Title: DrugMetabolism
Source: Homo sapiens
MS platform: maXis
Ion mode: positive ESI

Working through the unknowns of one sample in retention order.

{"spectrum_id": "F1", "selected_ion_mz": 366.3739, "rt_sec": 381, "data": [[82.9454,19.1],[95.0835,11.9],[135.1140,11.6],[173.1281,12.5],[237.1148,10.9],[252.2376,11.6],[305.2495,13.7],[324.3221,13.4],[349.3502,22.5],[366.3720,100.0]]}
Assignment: Best ion formula, uncertain: C24H48NO+. A better scan would help confirm this.

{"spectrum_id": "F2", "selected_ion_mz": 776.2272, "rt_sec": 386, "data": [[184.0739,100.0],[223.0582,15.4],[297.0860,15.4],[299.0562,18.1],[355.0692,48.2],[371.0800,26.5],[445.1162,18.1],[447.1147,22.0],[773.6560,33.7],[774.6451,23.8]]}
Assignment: Likely siloxane background ion. A better scan would help confirm this.

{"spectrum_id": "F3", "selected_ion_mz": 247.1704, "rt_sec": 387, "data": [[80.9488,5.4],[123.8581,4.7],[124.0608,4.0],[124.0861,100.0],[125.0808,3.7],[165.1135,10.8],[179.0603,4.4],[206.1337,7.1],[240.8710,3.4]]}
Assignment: Best ion formula, uncertain: C16H23O2+. A better scan would help confirm this.

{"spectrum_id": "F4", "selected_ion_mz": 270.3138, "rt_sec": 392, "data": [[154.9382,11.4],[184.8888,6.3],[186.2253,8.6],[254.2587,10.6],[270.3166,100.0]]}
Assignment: Best ion formula, uncertain: C18H40N+.

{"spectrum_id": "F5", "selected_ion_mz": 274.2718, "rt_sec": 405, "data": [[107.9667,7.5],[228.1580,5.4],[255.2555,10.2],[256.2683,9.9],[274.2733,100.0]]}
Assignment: Best ion formula, uncertain: C16H36NO2+. A better scan would help confirm this.

{"spectrum_id": "F6", "selected_ion_mz": 247.1669, "rt_sec": 422, "data": [[80.9466,10.1],[124.0864,100.0,"C6H10N3+ (C6H9N3 lost)"],[125.0885,12.6],[147.9791,2.4],[148.0911,7.8],[150.0723,3.1],[165.1125,3.9],[207.1422,3.2],[209.8929,3.7],[232.8679,2.7]]}
Assignment: Best ion formula, uncertain: C12H19N6+. A better scan would help confirm this.

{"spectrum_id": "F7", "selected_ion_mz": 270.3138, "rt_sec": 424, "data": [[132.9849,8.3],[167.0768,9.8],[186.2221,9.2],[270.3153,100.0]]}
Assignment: Best ion formula, uncertain: C18H40N+.

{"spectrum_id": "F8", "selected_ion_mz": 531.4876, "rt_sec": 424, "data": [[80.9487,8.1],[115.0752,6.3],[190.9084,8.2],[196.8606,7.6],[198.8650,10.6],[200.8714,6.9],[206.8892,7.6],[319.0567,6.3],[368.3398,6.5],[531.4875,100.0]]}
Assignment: Composition C32H64N2NaO2+; not identified further. This ion alone may not settle the call.

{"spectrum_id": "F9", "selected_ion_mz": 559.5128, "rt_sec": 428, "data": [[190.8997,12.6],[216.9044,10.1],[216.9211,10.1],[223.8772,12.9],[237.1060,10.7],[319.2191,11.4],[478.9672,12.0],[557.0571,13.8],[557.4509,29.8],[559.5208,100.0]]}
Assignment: Best ion formula, uncertain: C34H68N2NaO2+. This ion alone may not settle the call. Some main peaks are unassigned, so the spectrum may be mixed.

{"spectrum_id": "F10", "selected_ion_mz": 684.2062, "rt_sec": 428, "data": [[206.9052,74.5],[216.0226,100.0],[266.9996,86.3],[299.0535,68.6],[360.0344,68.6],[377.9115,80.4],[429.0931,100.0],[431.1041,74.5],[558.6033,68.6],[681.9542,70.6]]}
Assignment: Likely siloxane background ion. A better scan would help confirm this.

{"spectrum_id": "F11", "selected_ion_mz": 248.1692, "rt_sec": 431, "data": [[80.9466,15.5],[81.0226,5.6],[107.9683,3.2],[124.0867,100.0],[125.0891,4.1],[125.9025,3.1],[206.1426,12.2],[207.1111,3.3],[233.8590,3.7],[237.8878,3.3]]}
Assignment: Best ion formula, uncertain: C12H19N6+. The selected precursor is its M+1 isotope peak.

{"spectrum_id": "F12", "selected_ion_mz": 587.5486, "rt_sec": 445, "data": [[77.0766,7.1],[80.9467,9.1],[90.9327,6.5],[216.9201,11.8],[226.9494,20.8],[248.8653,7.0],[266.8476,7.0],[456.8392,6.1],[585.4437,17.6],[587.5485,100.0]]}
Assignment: Composition C36H72N2NaO2+; not identified further. This ion alone may not settle the call.

{"spectrum_id": "F13", "selected_ion_mz": 565.5684, "rt_sec": 446, "data": [[128.9568,11.6],[194.0287,15.8],[281.2989,10.9],[282.2760,73.3,"C18H36NO+"],[283.2796,16.7],[310.3116,100.0,"C20H40NO+"],[311.3224,23.2],[361.1212,10.6],[398.8961,14.1],[565.5656,53.4,"C36H73N2O2+ precursor"]]}
Assignment: [M+H]+ of C36H72N2O2; a weak lead is N-[2-(hexadecanoylamino)ethyl]octadecanamide, CCCCCCCCCCCCCCCCCC(=O)NCCNC(=O)CCCCCCCCCCCCCCC or something close to it. A better scan would help confirm this.
Candidates for C36H72N2O2 [M+H]+, with the chance of each: N-[2-(hexadecanoylamino)ethyl]octadecanamide, CCCCCCCCCCCCCCCCCC(=O)NCCNC(=O)CCCCCCCCCCCCCCC (69%); other (31%)

{"spectrum_id": "F14", "selected_ion_mz": 813.6808, "rt_sec": 446, "data": [[125.0012,4.5],[146.9807,7.9],[184.0723,100.0,"C5H15NO4P+"],[185.0766,8.5],[809.5765,6.0],[809.6445,5.2],[810.5797,9.0],[810.6220,6.9],[811.6251,6.3],[813.6862,14.3,"C47H94N2O6P+ precursor"]]}
Assignment: C47H94N2O6P+; most likely C47H93N2O6P as [M+H]+. No structure assigned.

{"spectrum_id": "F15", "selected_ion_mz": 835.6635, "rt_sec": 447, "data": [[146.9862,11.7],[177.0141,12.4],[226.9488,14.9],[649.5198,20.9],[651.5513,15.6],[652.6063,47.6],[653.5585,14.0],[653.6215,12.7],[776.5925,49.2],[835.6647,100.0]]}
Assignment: Best ion formula, uncertain: C49H92N2O6P+. A better scan would help confirm this.

{"spectrum_id": "F16", "selected_ion_mz": 247.1661, "rt_sec": 448, "data": [[83.0599,3.0],[124.0860,100.0,"C6H10N3+ (C6H9N3 lost)"],[125.0908,11.3],[148.0891,3.2],[165.1162,2.3],[247.1656,12.7,"C12H19N6+ precursor"]]}
Assignment: Best ion formula, uncertain: C12H19N6+. A better scan would help confirm this.

{"spectrum_id": "F17", "selected_ion_mz": 262.1825, "rt_sec": 448, "data": [[121.0639,6.9,"C8H9O+ (C8H15NO lost)"],[133.0642,11.5,"C9H9O+ (C7H15NO lost)"],[159.0783,6.1,"C11H11O+ (C5H13NO lost)"],[189.0657,7.9],[217.1591,6.4,"C15H21O+ (CH3NO lost)"],[221.1615,5.4],[222.0958,7.4],[245.1477,8.7],[262.1808,100.0,"C16H24NO2+ precursor"]]}
Assignment: Best ion formula, uncertain: C16H24NO2+. A better scan would help confirm this.

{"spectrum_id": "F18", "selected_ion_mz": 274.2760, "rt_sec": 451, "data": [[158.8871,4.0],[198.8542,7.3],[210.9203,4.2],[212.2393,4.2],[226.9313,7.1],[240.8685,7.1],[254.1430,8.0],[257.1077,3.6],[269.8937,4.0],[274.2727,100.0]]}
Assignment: Best ion formula, uncertain: C16H36NO2+. A better scan would help confirm this.

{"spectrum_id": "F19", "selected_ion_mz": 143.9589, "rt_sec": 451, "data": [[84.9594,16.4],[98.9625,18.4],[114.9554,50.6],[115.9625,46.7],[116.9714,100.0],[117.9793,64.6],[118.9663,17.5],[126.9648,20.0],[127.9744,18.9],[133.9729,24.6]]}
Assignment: Likely inorganic or metal-containing ion.

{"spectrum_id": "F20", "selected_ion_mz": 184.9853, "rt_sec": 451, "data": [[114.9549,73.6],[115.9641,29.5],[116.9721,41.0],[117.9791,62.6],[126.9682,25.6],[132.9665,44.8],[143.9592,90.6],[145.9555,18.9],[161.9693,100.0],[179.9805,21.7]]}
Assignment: Likely inorganic or metal-containing ion.

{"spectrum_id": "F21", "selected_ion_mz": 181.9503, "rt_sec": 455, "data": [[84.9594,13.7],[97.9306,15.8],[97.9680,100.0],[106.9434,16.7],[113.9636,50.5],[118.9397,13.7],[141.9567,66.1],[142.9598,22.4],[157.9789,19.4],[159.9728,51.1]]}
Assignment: Likely inorganic or metal-containing ion.

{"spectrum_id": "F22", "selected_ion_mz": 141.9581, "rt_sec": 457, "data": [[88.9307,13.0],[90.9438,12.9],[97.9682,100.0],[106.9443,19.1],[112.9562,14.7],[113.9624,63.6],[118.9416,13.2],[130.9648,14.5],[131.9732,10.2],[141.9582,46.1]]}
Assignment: Likely inorganic or metal-containing ion.

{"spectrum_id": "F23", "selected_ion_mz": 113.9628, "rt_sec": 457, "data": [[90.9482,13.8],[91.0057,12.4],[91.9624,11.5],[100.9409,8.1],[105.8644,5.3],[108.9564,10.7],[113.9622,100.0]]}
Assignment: Likely iron adduct ion: FeC2H4NO+. A better scan would help confirm this.

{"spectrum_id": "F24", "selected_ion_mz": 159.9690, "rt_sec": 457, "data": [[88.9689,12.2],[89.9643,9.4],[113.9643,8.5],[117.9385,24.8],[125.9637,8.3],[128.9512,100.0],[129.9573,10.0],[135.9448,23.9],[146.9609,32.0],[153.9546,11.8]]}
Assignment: Likely inorganic or metal-containing ion.

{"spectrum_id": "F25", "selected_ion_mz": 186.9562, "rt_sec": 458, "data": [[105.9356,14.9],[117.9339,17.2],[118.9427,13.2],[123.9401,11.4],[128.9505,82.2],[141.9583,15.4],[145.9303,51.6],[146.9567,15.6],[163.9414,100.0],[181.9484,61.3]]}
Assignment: Likely inorganic or metal-containing ion.
